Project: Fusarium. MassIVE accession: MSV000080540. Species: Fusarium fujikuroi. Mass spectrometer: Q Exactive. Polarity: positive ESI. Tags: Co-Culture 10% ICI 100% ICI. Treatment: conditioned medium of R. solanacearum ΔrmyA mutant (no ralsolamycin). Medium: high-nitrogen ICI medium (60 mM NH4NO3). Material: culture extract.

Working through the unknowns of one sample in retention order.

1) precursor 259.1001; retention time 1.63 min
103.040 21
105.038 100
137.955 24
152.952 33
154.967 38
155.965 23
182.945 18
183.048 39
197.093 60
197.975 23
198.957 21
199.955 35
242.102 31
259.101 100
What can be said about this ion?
Small ions: 103.040 C4H7O3+.

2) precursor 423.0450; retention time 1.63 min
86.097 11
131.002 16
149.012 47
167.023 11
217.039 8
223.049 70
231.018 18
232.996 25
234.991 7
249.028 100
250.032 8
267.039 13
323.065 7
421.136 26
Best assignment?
Small ions: 86.097 C5H12N+. Formula candidates: C12H15N4O11S+, score 0.15.

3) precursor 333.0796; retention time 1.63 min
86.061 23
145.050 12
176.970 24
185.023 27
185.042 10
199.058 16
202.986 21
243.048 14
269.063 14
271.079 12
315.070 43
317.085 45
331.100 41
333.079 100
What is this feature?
Mass differences fit H2O to 315.070. Small ions: 86.061 C4H8NO+.

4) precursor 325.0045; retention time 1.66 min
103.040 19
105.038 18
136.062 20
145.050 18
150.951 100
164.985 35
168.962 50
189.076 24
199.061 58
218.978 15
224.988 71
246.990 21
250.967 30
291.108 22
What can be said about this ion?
Small ions: 103.040 C4H7O3+.

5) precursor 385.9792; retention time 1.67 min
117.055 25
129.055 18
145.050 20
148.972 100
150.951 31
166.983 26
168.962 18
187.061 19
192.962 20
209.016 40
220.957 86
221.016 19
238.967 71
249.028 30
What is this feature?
Small ions: 117.055 C5H9O3+.

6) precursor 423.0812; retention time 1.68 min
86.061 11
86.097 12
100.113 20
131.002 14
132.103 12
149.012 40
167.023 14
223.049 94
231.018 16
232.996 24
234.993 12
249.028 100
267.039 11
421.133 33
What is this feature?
Small ions: 100.113 C6H14N+, 86.097 C5H12N+, 86.061 C4H8NO+.

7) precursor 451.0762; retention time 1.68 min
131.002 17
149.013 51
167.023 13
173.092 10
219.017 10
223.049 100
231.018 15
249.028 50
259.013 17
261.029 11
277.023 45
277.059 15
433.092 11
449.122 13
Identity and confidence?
Small ions: 173.092 C7H13N2O3+. Formula candidates: C16H16N6O8P+, score 0.10.

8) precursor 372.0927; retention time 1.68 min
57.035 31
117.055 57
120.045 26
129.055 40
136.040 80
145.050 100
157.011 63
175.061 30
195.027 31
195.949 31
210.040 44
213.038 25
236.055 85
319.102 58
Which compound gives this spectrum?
Tentative composition C15H18NO10+.
Peaks:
m/z 57.035 C3H5O+
m/z 117.055 C5H9O3+
m/z 120.045 C7H6NO+
m/z 129.055 C6H9O3+
m/z 136.040 C7H6NO2+
m/z 145.050 C6H9O4+
m/z 175.061 C7H11O5+
m/z 195.949 C3O10+•
m/z 210.040 C9H8NO5+
m/z 236.055 C11H10NO5+

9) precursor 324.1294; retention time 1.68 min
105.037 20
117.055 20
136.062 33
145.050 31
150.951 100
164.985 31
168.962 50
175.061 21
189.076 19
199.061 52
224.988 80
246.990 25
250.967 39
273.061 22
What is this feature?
Tentative composition C12H22NO9+. Another ion of the same compound would help confirm this. Some main peaks are unassigned, so the spectrum may be mixed.

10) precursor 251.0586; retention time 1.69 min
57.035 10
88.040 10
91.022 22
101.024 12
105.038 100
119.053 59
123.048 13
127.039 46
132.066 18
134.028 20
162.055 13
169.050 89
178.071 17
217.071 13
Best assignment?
Mass differences fit H2S to 217.071. Small ions: 101.024 C4H5O3+, 57.035 C3H5O+.

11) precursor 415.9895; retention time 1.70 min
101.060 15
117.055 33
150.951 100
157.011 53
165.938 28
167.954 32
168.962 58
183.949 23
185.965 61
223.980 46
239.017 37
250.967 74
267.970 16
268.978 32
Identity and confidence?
Likely inorganic or metal-containing ion.

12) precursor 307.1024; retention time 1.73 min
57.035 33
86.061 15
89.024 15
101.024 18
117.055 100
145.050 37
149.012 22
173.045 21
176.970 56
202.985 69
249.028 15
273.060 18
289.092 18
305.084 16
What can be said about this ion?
Tentative composition C12H19O9+. This scan alone may not settle the call.
Peaks:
m/z 57.035 C3H5O+
m/z 89.024 C3H5O3+
m/z 101.024 C4H5O3+
m/z 117.055 C5H9O3+
m/z 145.050 C6H9O4+
m/z 173.045 C7H9O5+
m/z 273.060 C11H13O8+ (CH6O lost)
m/z 289.092 C12H17O8+ (H2O lost)
Possible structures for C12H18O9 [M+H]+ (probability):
CC(O)C(=O)OC(C)C(=O)OC(C)C(=O)OC(C)C(=O)O 0.16
C=CC(CC(=O)O)C(=O)OC1OC(CO)C(O)C(O)C1O 0.03
CC1OC(CO)=C(OC2OC(CO)C(O)C(O)C2O)C1=O 0.03
something else 0.78

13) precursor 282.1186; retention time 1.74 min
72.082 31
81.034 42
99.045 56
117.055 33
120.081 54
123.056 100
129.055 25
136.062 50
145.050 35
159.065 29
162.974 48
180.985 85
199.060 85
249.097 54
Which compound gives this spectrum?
Tentative composition C10H20NO8+. This spectrum alone may not be enough to confirm it.
Peaks:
m/z 72.082 C4H10N+
m/z 81.034 C5H5O+
m/z 99.045 C5H7O2+
m/z 117.055 C5H9O3+
m/z 120.081 C8H10N+
m/z 129.055 C6H9O3+
m/z 145.050 C6H9O4+
m/z 159.065 C7H11O4+
m/z 199.060 C9H11O5+ (CH9NO3 lost)

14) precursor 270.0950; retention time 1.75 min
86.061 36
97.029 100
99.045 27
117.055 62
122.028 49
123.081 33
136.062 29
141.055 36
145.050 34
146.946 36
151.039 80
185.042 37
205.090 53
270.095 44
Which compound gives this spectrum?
Small ions: 117.055 C5H9O3+, 99.045 C5H7O2+, 97.029 C5H5O2+, 86.061 C4H8NO+.

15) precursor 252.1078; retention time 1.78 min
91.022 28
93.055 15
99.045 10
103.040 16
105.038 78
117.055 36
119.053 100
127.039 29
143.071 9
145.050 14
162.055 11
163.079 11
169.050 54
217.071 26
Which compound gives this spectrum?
Mass differences fit H2O + NH3 to 217.071. Small ions: 117.055 C5H9O3+, 103.040 C4H7O3+, 99.045 C5H7O2+, 93.055 C3H9O3+.

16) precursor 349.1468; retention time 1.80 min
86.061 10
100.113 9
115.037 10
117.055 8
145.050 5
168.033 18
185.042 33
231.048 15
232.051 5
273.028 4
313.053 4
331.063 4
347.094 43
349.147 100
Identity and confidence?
Small ions: 117.055 C5H9O3+, 100.113 C6H14N+, 86.061 C4H8NO+.

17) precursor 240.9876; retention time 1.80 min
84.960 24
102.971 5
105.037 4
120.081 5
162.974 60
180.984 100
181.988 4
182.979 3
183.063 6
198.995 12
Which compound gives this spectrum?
Likely inorganic or metal-containing ion.

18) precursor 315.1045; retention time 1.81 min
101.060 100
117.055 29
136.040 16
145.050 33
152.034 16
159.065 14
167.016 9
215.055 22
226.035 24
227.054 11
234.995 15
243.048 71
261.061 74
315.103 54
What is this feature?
Small ions: 117.055 C5H9O3+, 101.060 C5H9O2+.

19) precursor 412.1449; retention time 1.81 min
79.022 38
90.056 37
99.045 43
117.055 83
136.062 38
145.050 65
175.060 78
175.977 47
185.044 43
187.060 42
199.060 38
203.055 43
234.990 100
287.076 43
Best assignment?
Small ions: 117.055 C5H9O3+, 99.045 C5H7O2+, 90.056 C3H8NO2+. Formula candidates: C19H26NO7S+, score 0.12.

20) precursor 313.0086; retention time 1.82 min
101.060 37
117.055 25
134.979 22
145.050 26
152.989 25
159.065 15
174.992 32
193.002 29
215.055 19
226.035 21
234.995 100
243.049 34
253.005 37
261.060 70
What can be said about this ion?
Small ions: 101.060 C5H9O2+.

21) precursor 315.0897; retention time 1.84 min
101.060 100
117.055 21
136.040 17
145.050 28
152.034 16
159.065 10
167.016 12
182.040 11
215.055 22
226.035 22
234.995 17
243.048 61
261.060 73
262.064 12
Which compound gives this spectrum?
Mass differences fit 3 H2O to 261.060. Small ions: 117.055 C5H9O3+, 101.060 C5H9O2+.

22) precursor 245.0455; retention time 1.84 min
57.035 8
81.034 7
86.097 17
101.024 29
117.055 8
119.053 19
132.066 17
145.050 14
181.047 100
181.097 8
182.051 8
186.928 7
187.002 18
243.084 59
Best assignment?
Small ions: 81.034 C5H5O+, 57.035 C3H5O+.

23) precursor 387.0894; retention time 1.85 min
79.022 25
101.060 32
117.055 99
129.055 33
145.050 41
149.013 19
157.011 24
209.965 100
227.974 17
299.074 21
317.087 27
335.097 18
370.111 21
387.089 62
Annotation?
Small ions: 117.055 C5H9O3+.

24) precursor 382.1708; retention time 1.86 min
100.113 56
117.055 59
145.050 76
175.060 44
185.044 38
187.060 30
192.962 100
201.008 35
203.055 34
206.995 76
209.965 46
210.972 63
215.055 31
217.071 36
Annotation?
Small ions: 117.055 C5H9O3+, 100.113 C6H14N+.

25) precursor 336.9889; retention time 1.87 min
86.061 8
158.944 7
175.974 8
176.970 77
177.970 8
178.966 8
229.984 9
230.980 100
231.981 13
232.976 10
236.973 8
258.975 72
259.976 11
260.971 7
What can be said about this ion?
Likely inorganic or metal-containing ion.

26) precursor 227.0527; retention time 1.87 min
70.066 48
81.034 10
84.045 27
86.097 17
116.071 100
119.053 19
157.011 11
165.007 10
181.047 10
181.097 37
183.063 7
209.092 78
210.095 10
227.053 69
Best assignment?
Mass differences fit CH2O2 to 181.047. Small ions: 81.034 C5H5O+.

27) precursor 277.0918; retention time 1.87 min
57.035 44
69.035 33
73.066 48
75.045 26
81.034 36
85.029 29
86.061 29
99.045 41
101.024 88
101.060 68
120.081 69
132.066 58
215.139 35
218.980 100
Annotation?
Mass differences fit C6H8O6 to 101.060. Small ions: 132.066 C5H10NO3+, 120.081 C8H10N+, 101.060 C5H9O2+, 101.024 C4H5O3+, 99.045 C5H7O2+, 86.061 C4H8NO+, 85.029 C4H5O2+, 81.034 C5H5O+, 75.045 C3H7O2+, 73.066 C4H9O+, 69.035 C4H5O+, 57.035 C3H5O+.

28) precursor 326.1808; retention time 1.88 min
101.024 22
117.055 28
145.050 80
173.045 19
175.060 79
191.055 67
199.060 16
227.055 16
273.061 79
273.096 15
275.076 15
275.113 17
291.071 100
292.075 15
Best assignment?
Small ions: 117.055 C5H9O3+, 101.024 C4H5O3+.

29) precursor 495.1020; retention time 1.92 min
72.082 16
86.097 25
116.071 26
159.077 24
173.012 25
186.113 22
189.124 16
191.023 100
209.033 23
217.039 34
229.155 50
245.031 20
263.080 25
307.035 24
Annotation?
Small ions: 159.077 C6H11N2O3+, 116.071 C5H10NO2+, 86.097 C5H12N+, 72.082 C4H10N+.
